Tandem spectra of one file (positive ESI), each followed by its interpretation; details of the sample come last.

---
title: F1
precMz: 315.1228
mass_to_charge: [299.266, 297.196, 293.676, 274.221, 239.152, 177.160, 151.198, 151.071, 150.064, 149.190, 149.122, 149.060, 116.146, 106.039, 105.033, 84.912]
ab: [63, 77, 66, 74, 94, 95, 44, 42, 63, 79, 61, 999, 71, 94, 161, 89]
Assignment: [M+H]+ of C18H18O5, probably Diethylene glycol dibenzoate, O=C(OCCOCCOC(=O)c1ccccc1)c1ccccc1. Confidence 0.83. Eluted at 458 s.
Candidates for C18H18O5 [M+H]+, with the chance of each: Diethylene glycol dibenzoate, O=C(OCCOCCOC(=O)c1ccccc1)c1ccccc1: 0.83; something else: 0.17
Peak formulas, by exact mass: 105.033 C7H5O+ benzoyl; 149.060 C9H9O2+ loss of C9H10O3

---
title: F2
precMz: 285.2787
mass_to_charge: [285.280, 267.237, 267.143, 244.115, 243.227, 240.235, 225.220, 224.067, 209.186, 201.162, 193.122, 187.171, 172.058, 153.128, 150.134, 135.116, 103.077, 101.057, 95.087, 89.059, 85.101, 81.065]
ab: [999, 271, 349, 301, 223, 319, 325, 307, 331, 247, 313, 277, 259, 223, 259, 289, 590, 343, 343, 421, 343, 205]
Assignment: Best ion formula, uncertain: C18H37O2+. Some main peaks are unassigned, so the spectrum may be mixed. Eluted at 454 s.

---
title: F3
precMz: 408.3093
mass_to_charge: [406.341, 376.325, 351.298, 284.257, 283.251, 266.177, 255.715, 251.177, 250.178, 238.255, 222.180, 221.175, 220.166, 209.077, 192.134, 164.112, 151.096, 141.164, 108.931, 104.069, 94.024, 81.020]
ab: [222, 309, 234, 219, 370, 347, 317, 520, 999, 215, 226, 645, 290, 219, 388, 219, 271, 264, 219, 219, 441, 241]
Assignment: Fragments with one fitting formula: 141.164 C10H21+. Eluted at 468 s.

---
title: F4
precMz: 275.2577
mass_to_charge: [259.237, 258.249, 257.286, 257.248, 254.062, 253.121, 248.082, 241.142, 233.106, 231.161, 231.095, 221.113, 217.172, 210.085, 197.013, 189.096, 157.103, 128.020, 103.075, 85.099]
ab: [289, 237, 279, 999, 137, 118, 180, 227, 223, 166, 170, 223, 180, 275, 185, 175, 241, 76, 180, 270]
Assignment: Best ion formula, uncertain: C16H35O3+. A better scan would help confirm this. Some main peaks are unassigned, so the spectrum may be mixed. Eluted at 469 s.

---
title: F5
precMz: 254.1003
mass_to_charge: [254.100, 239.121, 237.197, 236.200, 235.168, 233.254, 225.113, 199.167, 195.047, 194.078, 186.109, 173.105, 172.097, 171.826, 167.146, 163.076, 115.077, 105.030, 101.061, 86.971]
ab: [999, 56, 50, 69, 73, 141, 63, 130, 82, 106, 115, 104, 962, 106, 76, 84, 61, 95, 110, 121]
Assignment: Likely formula C10H17NO5 ([M+Na]+, ion C10H17NNaO5+). Class: Carboxylic acids and derivatives. A better scan would help confirm this. Confidence 0.84. Eluted at 467 s.
Candidates for C10H17NO5 [M+Na]+, with the chance of each: 2-[acetyl(2-acetyloxyethyl)amino]ethyl acetate, CC(=O)OCCN(CCOC(C)=O)C(C)=O: 0.34; (2-acetamido-3-acetyloxybutyl) acetate, CC(=O)NC(COC(C)=O)C(C)OC(C)=O: 0.03; something else: 0.63
Peak formulas, by exact mass: 105.030 C5H6NaO+ loss of C5H11NO4; 115.077 C6H11O2+ loss of C4H6NNaO3; 163.076 C10H11O2+ loss of H6NNaO3; 172.097 C8H14NO3+ loss of C2H3NaO2; 194.078 C8H13NNaO3+ loss of C2H4O2; 254.100 C10H17NNaO5+ (precursor)

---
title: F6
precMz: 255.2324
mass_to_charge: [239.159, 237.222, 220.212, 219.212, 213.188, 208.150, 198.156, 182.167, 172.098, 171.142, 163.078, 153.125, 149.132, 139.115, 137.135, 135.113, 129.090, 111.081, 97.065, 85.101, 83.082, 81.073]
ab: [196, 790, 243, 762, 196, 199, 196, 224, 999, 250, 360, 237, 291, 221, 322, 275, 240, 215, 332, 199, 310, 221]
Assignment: Composition C16H31O2+; not identified further. Some main peaks are unassigned, so the spectrum may be mixed. Eluted at 440 s.

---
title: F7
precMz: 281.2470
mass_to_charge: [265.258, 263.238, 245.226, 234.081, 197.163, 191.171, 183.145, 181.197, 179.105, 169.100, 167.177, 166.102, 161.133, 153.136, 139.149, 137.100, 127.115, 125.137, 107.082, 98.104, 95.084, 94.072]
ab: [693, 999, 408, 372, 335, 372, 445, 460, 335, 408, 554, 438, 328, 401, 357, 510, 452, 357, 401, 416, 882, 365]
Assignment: Best ion formula, uncertain: C18H33O2+. Some main peaks are unassigned, so the spectrum may be mixed. Eluted at 450 s.

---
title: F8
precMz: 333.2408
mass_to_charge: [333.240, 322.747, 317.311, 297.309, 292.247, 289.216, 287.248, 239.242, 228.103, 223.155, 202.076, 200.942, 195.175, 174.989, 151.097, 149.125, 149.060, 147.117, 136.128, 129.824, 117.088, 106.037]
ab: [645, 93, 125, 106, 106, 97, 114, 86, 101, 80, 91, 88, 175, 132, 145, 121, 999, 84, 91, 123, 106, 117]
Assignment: Best ion formula, uncertain: C19H34NaO3+. Another ion of the same compound would help confirm this. Eluted at 448 s.

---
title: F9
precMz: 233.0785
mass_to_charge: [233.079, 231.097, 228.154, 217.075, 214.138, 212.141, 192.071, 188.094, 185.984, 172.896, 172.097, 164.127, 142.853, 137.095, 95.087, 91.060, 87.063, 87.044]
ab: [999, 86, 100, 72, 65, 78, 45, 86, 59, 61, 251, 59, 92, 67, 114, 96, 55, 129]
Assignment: Fragments with one fitting formula: 87.044 C4H7O2+. Eluted at 437 s.

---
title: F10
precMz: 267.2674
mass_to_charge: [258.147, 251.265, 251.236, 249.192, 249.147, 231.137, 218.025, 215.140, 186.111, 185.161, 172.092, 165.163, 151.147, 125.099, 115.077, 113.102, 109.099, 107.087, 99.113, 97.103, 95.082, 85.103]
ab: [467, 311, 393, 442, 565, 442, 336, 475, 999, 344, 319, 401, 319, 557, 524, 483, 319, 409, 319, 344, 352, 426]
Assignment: Best ion formula, uncertain: C18H35O+. A better scan would help confirm this. Eluted at 456 s.

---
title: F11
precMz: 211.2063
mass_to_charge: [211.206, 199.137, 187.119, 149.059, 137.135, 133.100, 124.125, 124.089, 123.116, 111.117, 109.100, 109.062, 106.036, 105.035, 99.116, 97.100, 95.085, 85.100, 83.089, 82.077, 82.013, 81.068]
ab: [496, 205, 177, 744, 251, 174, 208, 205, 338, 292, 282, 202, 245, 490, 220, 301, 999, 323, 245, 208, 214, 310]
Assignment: Fragments with one fitting formula: 111.117 C8H15+, 99.116 C7H15+, 97.100 C7H13+, 85.100 C6H13+. Eluted at 426 s.

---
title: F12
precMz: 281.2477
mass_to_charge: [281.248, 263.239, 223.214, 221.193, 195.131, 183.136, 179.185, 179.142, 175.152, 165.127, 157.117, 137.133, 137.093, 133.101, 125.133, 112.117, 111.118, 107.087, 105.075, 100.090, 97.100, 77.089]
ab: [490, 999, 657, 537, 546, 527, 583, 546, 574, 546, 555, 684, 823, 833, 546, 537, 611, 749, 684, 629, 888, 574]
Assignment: Composition C18H33O2+; not identified further. Some main peaks are unassigned, so the spectrum may be mixed. Eluted at 449 s.

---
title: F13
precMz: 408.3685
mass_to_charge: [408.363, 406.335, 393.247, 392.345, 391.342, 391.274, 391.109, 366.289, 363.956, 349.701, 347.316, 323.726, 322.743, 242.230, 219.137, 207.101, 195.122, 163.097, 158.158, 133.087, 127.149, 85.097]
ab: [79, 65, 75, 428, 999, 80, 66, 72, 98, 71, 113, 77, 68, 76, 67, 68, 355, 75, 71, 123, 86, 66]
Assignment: Best ion formula, uncertain: C22H50NO5+. Confidence 0.62. Eluted at 428 s.
Candidates for C22H46O5 [M+NH4]+, with the chance of each: 2-[2-[2-(2-tetradecoxyethoxy)ethoxy]ethoxy]ethanol, CCCCCCCCCCCCCCOCCOCCOCCOCCO: 0.45; something else: 0.55
Peak formulas, by exact mass: 127.149 C9H19+; 163.097 C7H15O4+; 195.122 C8H19O5+; 347.316 C20H43O4+ loss of C2H7NO; 391.342 C22H47O5+ loss of NH3

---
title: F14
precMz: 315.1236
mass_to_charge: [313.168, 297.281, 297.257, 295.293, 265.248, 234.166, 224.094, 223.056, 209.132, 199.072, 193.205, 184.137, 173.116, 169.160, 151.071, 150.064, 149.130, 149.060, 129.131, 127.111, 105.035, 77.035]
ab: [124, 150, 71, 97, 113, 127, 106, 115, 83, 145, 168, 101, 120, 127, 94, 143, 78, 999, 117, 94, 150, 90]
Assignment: Tentatively Diethylene glycol dibenzoate, O=C(OCCOCCOC(=O)c1ccccc1)c1ccccc1 or a related isomer (C18H18O5, [M+H]+). Some main peaks are unassigned, so the spectrum may be mixed. Eluted at 455 s.

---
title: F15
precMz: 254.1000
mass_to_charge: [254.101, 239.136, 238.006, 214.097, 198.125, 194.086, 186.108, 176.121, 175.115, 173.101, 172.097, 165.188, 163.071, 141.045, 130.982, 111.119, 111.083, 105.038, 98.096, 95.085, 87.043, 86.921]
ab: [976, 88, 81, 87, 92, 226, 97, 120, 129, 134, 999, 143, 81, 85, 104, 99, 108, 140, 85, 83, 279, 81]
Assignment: Tentatively 2-[acetyl(2-acetyloxyethyl)amino]ethyl acetate, CC(=O)OCCN(CCOC(C)=O)C(C)=O (C10H17NO5, [M+Na]+). A better scan would help confirm this. Confidence 0.57. Eluted at 474 s.
Candidates for C10H17NO5 [M+Na]+, with the chance of each: 2-[acetyl(2-acetyloxyethyl)amino]ethyl acetate, CC(=O)OCCN(CCOC(C)=O)C(C)=O: 0.57; something else: 0.43
Peak formulas, by exact mass: 87.043 C4H7O2+ loss of C6H10NNaO3; 95.085 C7H11+ loss of C3H6NNaO5; 98.096 C6H12N+ loss of C4H5NaO5; 172.097 C8H14NO3+ loss of C2H3NaO2; 254.101 C10H17NNaO5+ (precursor)

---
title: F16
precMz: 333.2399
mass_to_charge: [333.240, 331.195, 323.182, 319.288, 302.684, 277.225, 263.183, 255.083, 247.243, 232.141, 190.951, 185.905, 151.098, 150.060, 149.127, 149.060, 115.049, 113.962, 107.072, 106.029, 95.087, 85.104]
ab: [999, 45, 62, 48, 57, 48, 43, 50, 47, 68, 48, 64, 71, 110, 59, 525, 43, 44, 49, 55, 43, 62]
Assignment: Best ion formula, uncertain: C19H34NaO3+. Another ion of the same compound would help confirm this. Eluted at 443 s.

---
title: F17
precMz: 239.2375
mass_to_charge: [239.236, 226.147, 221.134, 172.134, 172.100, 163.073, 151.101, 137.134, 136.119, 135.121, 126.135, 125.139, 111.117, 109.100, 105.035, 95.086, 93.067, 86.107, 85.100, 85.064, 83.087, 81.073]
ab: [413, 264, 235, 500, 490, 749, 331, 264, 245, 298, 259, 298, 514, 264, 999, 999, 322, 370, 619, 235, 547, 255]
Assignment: Composition C16H31O+; not identified further. Eluted at 468 s.

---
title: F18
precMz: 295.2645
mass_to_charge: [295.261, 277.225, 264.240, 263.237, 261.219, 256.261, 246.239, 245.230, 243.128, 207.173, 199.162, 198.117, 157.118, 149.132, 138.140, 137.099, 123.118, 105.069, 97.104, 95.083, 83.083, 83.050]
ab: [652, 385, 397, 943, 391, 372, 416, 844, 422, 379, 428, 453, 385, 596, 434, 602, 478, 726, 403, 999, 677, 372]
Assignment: Composition C19H35O2+; not identified further. Some main peaks are unassigned, so the spectrum may be mixed. Eluted at 435 s.

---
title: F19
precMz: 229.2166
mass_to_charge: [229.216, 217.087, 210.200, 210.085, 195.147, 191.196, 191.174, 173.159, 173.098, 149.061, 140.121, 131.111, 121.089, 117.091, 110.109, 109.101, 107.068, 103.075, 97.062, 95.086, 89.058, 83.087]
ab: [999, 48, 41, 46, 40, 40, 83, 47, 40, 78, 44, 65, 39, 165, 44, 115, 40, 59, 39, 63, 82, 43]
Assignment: Composition C14H29O2+; not identified further. Eluted at 427 s.

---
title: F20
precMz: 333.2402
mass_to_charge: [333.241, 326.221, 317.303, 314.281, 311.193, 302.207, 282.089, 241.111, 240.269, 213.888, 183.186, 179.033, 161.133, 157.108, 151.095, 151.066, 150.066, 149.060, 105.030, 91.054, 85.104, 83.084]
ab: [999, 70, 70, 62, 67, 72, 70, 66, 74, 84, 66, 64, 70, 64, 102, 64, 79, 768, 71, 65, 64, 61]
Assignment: Best ion formula, uncertain: C19H34NaO3+. Another ion of the same compound would help confirm this. Eluted at 446 s.

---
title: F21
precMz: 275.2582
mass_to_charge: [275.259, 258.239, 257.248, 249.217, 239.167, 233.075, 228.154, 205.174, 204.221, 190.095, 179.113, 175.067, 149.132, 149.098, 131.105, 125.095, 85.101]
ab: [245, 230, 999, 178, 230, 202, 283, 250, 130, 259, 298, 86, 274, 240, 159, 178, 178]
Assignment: Best ion formula, uncertain: C16H35O3+. A better scan would help confirm this. Eluted at 467 s.

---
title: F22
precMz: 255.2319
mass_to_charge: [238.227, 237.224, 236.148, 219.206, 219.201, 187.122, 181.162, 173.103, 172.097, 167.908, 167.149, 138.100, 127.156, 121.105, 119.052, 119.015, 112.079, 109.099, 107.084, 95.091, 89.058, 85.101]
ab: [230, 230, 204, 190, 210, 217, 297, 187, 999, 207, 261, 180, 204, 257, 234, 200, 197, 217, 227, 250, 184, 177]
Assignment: Best ion formula, uncertain: C16H31O2+. Some main peaks are unassigned, so the spectrum may be mixed. Eluted at 450 s.

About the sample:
Source: Homo sapiens
Mass spectrometer: maXis (Bruker Daltonics maXis series)
Preparation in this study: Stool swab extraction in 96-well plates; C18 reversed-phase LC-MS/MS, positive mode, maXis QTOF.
Material: human stool
Project: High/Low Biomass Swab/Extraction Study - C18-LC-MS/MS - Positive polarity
